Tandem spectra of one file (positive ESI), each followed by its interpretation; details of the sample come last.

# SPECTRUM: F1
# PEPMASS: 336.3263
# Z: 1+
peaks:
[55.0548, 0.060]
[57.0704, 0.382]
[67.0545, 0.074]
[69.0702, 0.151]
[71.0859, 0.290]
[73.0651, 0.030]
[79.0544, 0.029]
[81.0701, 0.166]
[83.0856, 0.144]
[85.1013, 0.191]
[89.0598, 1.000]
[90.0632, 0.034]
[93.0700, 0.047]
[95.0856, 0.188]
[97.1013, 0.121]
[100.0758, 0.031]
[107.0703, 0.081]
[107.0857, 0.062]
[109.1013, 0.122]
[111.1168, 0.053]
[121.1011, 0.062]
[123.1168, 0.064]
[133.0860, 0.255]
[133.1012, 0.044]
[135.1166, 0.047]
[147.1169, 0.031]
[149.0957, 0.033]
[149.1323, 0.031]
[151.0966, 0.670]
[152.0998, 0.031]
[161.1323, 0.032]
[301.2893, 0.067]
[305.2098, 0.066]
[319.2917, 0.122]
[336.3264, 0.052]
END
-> The ion is C22H42NO+. A better scan would help confirm this. Much of the strong signal is not assigned to this ion. Observed at 297 s.

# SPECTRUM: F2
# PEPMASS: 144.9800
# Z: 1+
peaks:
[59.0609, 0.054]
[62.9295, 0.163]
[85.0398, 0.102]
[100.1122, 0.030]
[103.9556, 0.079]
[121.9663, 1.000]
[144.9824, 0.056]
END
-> Likely inorganic or metal-containing ion. A better scan would help confirm this. Observed at 303 s.

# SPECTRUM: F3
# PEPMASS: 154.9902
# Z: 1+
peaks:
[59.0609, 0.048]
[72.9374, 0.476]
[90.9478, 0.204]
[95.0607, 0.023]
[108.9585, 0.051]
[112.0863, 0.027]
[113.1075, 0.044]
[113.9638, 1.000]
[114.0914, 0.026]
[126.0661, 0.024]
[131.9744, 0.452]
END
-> Likely inorganic or metal-containing ion. Observed at 296 s.

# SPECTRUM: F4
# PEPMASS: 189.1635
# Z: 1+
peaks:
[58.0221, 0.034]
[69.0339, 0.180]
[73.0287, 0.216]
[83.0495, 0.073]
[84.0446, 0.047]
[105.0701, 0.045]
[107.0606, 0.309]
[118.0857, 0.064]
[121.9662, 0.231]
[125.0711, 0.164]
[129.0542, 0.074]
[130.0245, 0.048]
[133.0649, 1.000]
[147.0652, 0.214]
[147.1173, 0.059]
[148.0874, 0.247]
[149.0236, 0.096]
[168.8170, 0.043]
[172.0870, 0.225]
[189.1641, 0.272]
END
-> The ion is C14H21+. A better scan would help confirm this. Much of the strong signal is not assigned to this ion. Observed at 301 s.

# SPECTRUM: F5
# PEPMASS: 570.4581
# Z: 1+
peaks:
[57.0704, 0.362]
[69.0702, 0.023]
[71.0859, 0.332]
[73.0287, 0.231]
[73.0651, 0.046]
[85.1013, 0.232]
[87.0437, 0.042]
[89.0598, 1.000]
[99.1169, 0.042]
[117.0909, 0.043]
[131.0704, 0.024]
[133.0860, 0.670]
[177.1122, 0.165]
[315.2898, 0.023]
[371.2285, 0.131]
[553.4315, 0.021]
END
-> [M+NH4]+ of C29H60O9; a weak lead is CCCCCCCCCCCCCOCCOCCOCCOCCOCCOCCOCCOCCO or something close to it. Observed at 298 s.
Chance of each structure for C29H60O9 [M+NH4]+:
CCCCCCCCCCCCCOCCOCCOCCOCCOCCOCCOCCOCCO: 41%
CC(C)CCCCCCCCCCOCCOCCOCCOCCOCCOCCOCCOCCO: 10%
not listed: 49%
Peak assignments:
m/z 57.0704 C4H9+
m/z 71.0859 C5H11+
m/z 73.0287 C3H5O2+
m/z 73.0651 C4H9O+
m/z 85.1013 C6H13+
m/z 87.0437 C4H7O2+
m/z 89.0598 C4H9O2+
m/z 99.1169 C7H15+
m/z 117.0909 C6H13O2+
m/z 133.0860 C6H13O3+
m/z 177.1122 C8H17O4+
m/z 371.2285 C16H35O9+

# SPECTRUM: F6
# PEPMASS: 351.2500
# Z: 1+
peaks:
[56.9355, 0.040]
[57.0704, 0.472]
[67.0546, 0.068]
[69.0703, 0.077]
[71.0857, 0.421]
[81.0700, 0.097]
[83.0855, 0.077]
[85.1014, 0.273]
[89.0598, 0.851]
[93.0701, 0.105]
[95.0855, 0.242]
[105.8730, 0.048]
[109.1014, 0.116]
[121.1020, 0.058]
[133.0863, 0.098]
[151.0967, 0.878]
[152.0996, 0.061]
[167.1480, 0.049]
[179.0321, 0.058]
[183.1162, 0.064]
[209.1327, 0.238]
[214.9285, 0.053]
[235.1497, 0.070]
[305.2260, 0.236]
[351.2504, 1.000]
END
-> Likely formula C19H36O4 ([M+Na]+, ion C19H36NaO4+). A better scan would help confirm this. Observed at 301 s.
Peak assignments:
m/z 57.0704 C4H9+
m/z 67.0546 C5H7+
m/z 69.0703 C5H9+
m/z 71.0857 C5H11+
m/z 81.0700 C6H9+
m/z 83.0855 C6H11+
m/z 85.1014 C6H13+
m/z 93.0701 C7H9+
m/z 95.0855 C7H11+
m/z 109.1014 C8H13+
m/z 121.1020 C9H13+
m/z 151.0967 C6H15O4+
m/z 351.2504 precursor

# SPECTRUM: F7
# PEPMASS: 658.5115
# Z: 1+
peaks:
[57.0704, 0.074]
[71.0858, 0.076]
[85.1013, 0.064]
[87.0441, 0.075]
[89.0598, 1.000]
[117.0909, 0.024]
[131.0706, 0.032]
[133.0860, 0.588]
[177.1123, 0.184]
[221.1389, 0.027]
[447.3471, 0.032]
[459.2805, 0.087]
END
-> Likely formula C33H68O11 ([M+NH4]+, ion C33H72NO11+). Likely class: Organooxygen compounds. Observed at 301 s.
Chance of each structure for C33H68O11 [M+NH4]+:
C13-Alcohol-10-ethoxylate, CCCCCCCCCCCCCOCCOCCOCCOCCOCCOCCOCCOCCOCCOCCO: 23%
CCCCCCCCCCCC(C)OCCOCCOCCOCCOCCOCCOCCOCCOCCOCCO: 20%
CC(C)CCCCCCCCCCOCCOCCOCCOCCOCCOCCOCCOCCOCCOCCO: 5%
not listed: 52%
Peak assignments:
m/z 57.0704 C4H9+
m/z 71.0858 C5H11+
m/z 85.1013 C6H13+
m/z 87.0441 C4H7O2+
m/z 89.0598 C4H9O2+
m/z 133.0860 C6H13O3+
m/z 177.1123 C8H17O4+
m/z 459.2805 C20H43O11+

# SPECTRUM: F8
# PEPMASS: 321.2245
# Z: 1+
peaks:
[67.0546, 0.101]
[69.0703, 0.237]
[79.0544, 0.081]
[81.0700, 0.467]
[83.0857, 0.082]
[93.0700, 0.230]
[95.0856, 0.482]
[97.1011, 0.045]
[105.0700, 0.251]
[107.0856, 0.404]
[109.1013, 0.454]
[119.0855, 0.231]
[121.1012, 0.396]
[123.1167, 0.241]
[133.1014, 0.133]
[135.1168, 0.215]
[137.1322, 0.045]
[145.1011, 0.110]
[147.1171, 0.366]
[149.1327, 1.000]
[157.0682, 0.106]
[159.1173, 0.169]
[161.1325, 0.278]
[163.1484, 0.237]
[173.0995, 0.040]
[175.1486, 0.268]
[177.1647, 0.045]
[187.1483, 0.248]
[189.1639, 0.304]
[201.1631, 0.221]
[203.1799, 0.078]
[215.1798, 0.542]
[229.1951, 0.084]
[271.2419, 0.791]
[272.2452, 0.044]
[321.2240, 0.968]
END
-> Formula candidates: C20H33OS+ (score 0.89, explains 100%). Under C20H33OS+: fragment formulas: 271.2419 C20H31+, 229.1951 C17H25+, 215.1798 C16H23+, 203.1799 C15H23+, 201.1631 C15H21+, 189.1639 C14H21+, 187.1483 C14H19+, 177.1647 C13H21+, 175.1486 C13H19+, 163.1484 C12H19+, 161.1325 C12H17+, 159.1173 C12H15+, 157.0682 C8H13OS+, 149.1327 C11H17+, 147.1171 C11H15+, 145.1011 C11H13+, 137.1322 C10H17+, 135.1168 C10H15+, 133.1014 C10H13+, 123.1167 C9H15+, 121.1012 C9H13+, 119.0855 C9H11+, 109.1013 C8H13+, 107.0856 C8H11+, 105.0700 C8H9+, 97.1011 C7H13+, 95.0856 C7H11+, 93.0700 C7H9+, 83.0857 C6H11+, 81.0700 C6H9+, 79.0544 C6H7+, 69.0703 C5H9+, 67.0546 C5H7+. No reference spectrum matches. Observed at 294 s.

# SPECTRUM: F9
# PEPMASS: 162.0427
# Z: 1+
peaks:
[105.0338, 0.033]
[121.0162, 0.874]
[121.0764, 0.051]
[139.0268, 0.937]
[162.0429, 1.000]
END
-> Probably not a sample metabolite as such: calcium adduct ion, CaC2H10N4O2+. Observed at 303 s.

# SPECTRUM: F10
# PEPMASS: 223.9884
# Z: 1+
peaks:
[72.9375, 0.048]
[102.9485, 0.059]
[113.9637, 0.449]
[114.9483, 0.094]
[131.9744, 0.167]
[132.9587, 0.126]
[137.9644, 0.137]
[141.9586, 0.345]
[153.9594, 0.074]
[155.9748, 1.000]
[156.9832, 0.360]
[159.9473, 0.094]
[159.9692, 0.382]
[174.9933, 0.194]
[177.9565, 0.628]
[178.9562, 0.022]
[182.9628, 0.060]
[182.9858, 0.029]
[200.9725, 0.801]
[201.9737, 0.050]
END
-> Likely inorganic or metal-containing ion. Observed at 300 s.

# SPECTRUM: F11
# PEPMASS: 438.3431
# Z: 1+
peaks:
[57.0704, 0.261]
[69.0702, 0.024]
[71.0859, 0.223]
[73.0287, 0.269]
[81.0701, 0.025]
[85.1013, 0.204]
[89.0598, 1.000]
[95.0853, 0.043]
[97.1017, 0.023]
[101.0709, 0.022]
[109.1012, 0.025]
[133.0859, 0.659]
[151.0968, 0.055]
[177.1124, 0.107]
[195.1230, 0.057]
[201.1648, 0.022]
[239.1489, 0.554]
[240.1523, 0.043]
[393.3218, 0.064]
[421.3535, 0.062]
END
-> Likely formula C22H44O7 ([M+NH4]+, ion C22H48NO7+). Likely class: Carboxylic acids and derivatives. Observed at 305 s.
Peak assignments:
m/z 57.0704 C4H9+
m/z 71.0859 C5H11+
m/z 73.0287 C3H5O2+
m/z 85.1013 C6H13+
m/z 89.0598 C4H9O2+
m/z 95.0853 C7H11+
m/z 133.0859 C6H13O3+
m/z 151.0968 C6H15O4+
m/z 177.1124 C8H17O4+
m/z 195.1230 C8H19O5+
m/z 239.1489 C10H23O6+
m/z 393.3218 C21H45O6+ (loss of CH3NO)

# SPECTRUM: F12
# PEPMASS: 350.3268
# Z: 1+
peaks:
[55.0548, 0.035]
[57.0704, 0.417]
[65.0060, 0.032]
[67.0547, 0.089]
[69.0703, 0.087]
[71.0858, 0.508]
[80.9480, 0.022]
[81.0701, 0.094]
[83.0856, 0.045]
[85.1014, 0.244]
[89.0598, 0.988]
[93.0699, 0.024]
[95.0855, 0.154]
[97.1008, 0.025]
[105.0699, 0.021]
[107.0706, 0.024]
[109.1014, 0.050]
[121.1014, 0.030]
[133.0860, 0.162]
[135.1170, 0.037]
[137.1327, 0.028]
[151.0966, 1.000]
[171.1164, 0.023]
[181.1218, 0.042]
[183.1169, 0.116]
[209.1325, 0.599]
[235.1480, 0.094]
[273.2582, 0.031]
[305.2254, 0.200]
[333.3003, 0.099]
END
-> [M+NH4]+ of C19H40O4; a weak lead is 2-[2-(2-tridecoxyethoxy)ethoxy]ethanol, CCCCCCCCCCCCCOCCOCCOCCO or something close to it. Likely class: Organooxygen compounds. Observed at 302 s.
Chance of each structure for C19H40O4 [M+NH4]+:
2-[2-(2-tridecoxyethoxy)ethoxy]ethanol, CCCCCCCCCCCCCOCCOCCOCCO: 55%
2-[2-[2-(11-methyldodecoxy)ethoxy]ethoxy]ethanol, CC(C)CCCCCCCCCCOCCOCCOCCO: 7%
not listed: 38%
Peak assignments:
m/z 57.0704 C4H9+
m/z 67.0547 C5H7+
m/z 69.0703 C5H9+
m/z 71.0858 C5H11+
m/z 81.0701 C6H9+
m/z 83.0856 C6H11+
m/z 85.1014 C6H13+
m/z 95.0855 C7H11+
m/z 109.1014 C8H13+
m/z 151.0966 C6H15O4+
m/z 333.3003 C19H41O4+ (loss of NH3)

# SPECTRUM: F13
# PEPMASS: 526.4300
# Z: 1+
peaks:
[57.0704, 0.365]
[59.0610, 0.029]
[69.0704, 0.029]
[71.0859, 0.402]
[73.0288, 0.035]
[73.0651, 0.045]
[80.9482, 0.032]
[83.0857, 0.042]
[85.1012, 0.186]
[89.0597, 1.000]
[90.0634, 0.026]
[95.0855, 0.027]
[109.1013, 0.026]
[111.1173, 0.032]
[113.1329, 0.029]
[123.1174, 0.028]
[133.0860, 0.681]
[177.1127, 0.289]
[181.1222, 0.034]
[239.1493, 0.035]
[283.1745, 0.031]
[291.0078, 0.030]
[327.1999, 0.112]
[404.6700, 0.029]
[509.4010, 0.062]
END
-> [M+NH4]+ of C27H56O8; a weak lead is CCCCCCCCCCCCCOCCOCCOCCOCCOCCOCCOCCO or something close to it. Likely class: Organooxygen compounds. Observed at 296 s.
Chance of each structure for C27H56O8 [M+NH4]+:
CCCCCCCCCCCCCOCCOCCOCCOCCOCCOCCOCCO: 70%
CC(C)CCCCCCCCCCOCCOCCOCCOCCOCCOCCOCCO: 4%
not listed: 26%
Peak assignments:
m/z 57.0704 C4H9+
m/z 71.0859 C5H11+
m/z 73.0651 C4H9O+
m/z 83.0857 C6H11+
m/z 85.1012 C6H13+

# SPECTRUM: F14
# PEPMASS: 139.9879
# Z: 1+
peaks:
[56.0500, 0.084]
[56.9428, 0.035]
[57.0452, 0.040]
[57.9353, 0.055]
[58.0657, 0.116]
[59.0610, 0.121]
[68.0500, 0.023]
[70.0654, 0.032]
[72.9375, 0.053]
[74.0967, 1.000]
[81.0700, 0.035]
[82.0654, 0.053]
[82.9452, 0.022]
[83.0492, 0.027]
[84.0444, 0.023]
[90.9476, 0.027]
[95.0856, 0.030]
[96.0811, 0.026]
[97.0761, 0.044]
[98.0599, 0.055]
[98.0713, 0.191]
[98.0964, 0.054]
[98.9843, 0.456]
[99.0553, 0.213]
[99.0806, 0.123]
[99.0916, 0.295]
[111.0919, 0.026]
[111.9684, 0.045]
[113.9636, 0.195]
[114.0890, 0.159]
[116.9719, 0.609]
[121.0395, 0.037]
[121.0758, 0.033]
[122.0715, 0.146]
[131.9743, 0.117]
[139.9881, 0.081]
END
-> Likely inorganic or metal-containing ion. A better scan would help confirm this. Observed at 301 s.

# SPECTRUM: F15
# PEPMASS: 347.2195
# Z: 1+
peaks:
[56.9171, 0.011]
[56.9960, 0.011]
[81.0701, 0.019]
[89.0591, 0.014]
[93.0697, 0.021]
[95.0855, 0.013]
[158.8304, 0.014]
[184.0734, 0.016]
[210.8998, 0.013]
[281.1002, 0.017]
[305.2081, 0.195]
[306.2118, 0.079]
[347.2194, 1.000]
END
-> Likely formula C19H32O4 ([M+Na]+, ion C19H32NaO4+). A better scan would help confirm this. Observed at 295 s.
Peak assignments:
m/z 81.0701 C6H9+
m/z 93.0697 C7H9+
m/z 95.0855 C7H11+
m/z 305.2081 C17H30NaO3+ (loss of C2H2O)
m/z 347.2194 precursor

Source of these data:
Source given for the study: environmental samples
Instrument: Q Exactive
Preparation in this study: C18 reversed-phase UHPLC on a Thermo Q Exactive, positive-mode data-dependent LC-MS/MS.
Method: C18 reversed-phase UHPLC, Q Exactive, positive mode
Dataset: EMP 500 Metabolomics
MassIVE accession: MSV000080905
